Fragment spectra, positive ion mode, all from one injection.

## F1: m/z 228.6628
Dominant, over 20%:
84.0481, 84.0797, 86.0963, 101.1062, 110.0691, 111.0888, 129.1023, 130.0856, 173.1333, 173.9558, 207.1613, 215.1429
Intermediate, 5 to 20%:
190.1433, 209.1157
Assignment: No formula scored well. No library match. Eluted at 2.0 min.

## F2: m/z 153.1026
Dominant, over 20%:
123.0928 [C7H11N2+ (loss of CH2O)], 135.0919 [C8H11N2+ (loss of H2O)], 153.1032 [C8H13N2O+ (precursor)]
Intermediate, 5 to 20%:
122.0823
Minor, up to 5%:
88.0242, 93.0730, 106.0654 [C7H8N+ (loss of CH5NO)], 107.0610 [C6H7N2+ (loss of C2H6O)], 111.0827, 120.0722, 129.0232, 136.0996 [C8H12N2+•], 139.0559, 141.9699
Assignment: Likely formula C8H12N2O ([M+H]+, ion C8H13N2O+). Eluted at 2.1 min.
Candidates for C8H12N2O [M+H]+, with the chance of each: Cc1cnc(CCO)c(C)n1 (in silico), p=0.04 | CCc1cnc(CCO)cn1 (in silico), p=0.04 | CCc1cncc(CCO)n1 (in silico), p=0.03 | not listed, p=0.89

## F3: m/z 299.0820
Dominant, over 20%:
84.0798, 86.0970 [C5H12N+], 136.0629 [C7H8N2O+•], 145.0309, 163.0424 [C6H11O3S+ (loss of C5H4N4O)]
Intermediate, 5 to 20%:
75.0266 [C3H7S+], 97.0293 [C5H5O2+], 110.0738, 112.0842, 129.1022, 137.0481 [C7H7NO2+•], 175.1202, 199.1812, 259.1172
Assignment: Likely 5'-Methylthioinosine, CSCC1OC(n2cnc3c(=O)[nH]cnc32)C(O)C1O or a close isomer (C11H14N4O4S, [M+H]+). Eluted at 2.1 min.
Candidates for C11H14N4O4S [M+H]+, with the chance of each: 5'-Methylthioinosine, CSCC1OC(n2cnc3c(=O)[nH]cnc32)C(O)C1O, p=0.32 | not listed, p=0.68

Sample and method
Source: Eggerthella lenta
MS platform: maXis
Preparation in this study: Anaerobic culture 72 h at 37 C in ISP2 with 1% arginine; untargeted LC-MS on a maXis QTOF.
Run details: method: maXis; strain: DSM11863; setting: anaerobic, 37 C; time: 72 h; medium: ISP2 with 1% arginine
Data set: UCSF E lenta cultures of 30 isolates
